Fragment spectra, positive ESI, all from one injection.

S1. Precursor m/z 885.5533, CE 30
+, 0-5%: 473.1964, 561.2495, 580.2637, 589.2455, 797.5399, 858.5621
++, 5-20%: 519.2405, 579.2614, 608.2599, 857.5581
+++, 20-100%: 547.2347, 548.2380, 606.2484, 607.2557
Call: C55H73N4O6+; most likely C55H72N4O6 as [M+H]+. No structure assigned. Likely class: Tetrapyrroles and derivatives. Confidence 0.89. Eluted at 6.3 min.
Assigned peaks: 857.5581: C54H73N4O5+; 607.2557: C35H35N4O6+; 606.2484: C35H34N4O6+•; 579.2614: C34H35N4O5+; 547.2347: C33H31N4O4+; 519.2405: C32H31N4O3+
Candidates for C55H72N4O6 [M+H]+, with the chance of each: C=CC1=C(C)C2=NC1=CC1=NC(=C(CC)C1=CO)C=c1[nH]c3c(c1C)C(=O)C(C(=O)OC)C=3C1=NC(=C2)C(C)C1CCC(=O)OCC=C(C)CCCC(C)CCCC(C)CCCC(C)C 30%; C=CC1=C(C)C2=NC1=CC1=NC(=CC3=NC4=C(C5=NC(=C2)C(C)C5CCC(=O)OCC=C(C)CCCC(C)CCCC(C)CCCC(C)C)C(O)(C(=O)OC)C(=O)C4=C3C)C(CC)=C1C 7%; C=CC1=C2C=C3N=C(C=c4[nH]c5c(c4C)C(=O)C(C(=O)OC)C=5C4=NC(=CC(=N2)C1=CO)C(C)C4CCC(=O)OCC=C(C)CCCC(C)CCCC(C)CCCC(C)C)C(CC)=C3C 4%; something else 59%

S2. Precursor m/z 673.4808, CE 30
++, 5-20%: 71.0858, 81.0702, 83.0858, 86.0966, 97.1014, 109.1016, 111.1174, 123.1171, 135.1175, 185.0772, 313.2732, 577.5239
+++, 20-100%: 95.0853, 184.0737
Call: Candidate ion formulas, none certain: C39H65N2O7+ (84% of fragment height). Fragments with one fitting formula: 123.1171 C9H15+, 111.1174 C8H15+, 109.1016 C8H13+, 97.1014 C7H13+, 95.0853 C7H11+, 86.0966 C5H12N+, 83.0858 C6H11+, 81.0702 C6H9+, 71.0858 C5H11+. Eluted at 6.3 min.

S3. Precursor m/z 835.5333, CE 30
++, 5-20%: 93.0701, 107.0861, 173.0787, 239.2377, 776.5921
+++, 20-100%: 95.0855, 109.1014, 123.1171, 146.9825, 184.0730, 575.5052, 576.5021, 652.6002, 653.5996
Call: Fragments with one fitting formula: 123.1171 C9H15+, 109.1014 C8H13+, 95.0855 C7H11+, 93.0701 C7H9+. Eluted at 6.3 min.

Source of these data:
Acquired on: Thermo Orbitrap Exploris 120
Strain: isolate CR2
Treatment: thermophilic isolate inoculated, 55 C for 48 hours
Group: thermophile
Method: positive ion mode
Material: sterilized milk culture
Run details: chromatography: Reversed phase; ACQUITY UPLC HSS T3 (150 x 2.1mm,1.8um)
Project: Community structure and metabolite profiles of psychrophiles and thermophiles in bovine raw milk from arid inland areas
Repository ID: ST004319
